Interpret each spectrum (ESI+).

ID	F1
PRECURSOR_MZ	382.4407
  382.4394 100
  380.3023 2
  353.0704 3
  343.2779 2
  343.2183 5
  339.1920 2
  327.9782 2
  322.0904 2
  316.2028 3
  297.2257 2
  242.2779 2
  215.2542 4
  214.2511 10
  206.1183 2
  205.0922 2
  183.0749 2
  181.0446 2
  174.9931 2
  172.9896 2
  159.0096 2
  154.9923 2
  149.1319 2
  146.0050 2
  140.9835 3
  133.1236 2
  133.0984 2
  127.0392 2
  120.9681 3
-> Tentative composition C26H56N+. RT 1130 s.

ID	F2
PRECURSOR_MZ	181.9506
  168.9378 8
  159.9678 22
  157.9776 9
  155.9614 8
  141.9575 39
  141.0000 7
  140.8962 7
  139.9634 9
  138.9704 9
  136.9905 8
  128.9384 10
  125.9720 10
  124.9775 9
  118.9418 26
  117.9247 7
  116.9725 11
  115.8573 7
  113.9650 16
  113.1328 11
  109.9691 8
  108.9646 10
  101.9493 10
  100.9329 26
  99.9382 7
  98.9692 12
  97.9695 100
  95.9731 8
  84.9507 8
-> Reads as inorganic or metal-containing ion. Estimated probability 0.80. RT 488 s.

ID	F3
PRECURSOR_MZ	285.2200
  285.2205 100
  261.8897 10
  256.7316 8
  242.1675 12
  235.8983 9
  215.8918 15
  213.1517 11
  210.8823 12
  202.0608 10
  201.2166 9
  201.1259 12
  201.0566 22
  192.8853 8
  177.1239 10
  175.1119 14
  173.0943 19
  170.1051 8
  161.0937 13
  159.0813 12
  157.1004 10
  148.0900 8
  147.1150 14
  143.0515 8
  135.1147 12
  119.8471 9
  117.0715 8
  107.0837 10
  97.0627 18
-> Tentative composition C20H29O+. A better scan would help confirm this. RT 172 s.

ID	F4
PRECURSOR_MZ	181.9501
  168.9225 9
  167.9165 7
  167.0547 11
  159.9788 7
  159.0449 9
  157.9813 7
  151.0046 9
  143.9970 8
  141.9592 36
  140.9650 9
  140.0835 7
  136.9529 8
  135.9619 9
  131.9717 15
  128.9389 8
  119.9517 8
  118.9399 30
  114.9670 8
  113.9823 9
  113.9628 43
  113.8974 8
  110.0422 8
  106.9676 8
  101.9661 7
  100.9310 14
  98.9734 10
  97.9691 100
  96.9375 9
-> Reads as inorganic or metal-containing ion. A better scan would help confirm this. Estimated probability 0.78. RT 487 s.

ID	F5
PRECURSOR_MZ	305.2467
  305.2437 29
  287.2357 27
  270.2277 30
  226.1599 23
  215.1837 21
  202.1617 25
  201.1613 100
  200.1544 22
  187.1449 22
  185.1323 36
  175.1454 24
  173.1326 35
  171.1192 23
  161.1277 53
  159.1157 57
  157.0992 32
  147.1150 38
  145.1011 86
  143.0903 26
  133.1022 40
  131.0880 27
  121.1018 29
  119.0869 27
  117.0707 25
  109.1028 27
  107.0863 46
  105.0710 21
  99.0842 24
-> Composition C20H33O2+; not identified further. RT 1123 s.

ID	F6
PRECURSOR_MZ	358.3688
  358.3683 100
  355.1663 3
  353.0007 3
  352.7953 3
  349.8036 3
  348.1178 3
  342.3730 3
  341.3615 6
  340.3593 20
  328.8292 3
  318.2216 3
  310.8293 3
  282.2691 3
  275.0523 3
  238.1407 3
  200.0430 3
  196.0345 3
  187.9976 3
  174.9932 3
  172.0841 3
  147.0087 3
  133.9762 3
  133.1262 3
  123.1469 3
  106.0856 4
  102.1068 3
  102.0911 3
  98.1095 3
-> Tentative composition C22H48NO2+. RT 1107 s.

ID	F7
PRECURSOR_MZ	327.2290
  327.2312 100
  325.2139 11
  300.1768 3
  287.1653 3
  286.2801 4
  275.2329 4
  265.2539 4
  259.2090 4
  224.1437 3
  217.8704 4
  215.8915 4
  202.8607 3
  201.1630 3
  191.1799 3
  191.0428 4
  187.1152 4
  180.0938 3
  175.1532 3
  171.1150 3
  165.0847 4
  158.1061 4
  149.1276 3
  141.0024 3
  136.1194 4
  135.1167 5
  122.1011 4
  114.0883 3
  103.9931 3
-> Tentative composition C20H32NaO2+. Another ion of the same compound would help confirm this. RT 1118 s.

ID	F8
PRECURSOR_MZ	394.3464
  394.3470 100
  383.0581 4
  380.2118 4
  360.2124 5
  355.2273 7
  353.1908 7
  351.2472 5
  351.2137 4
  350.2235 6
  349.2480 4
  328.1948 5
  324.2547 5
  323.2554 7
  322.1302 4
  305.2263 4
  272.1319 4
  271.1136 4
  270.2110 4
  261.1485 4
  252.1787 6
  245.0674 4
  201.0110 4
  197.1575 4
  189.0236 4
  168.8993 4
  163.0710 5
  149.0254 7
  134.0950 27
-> Tentative composition C28H44N+. A better scan would help confirm this. RT 1133 s.

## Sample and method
Source: Homo sapiens
Instrument: maXis
Study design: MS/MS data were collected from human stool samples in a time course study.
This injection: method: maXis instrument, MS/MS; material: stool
Title: Human Stool Study from Human Stool
Tags: Human, Time Course, Stool
MassIVE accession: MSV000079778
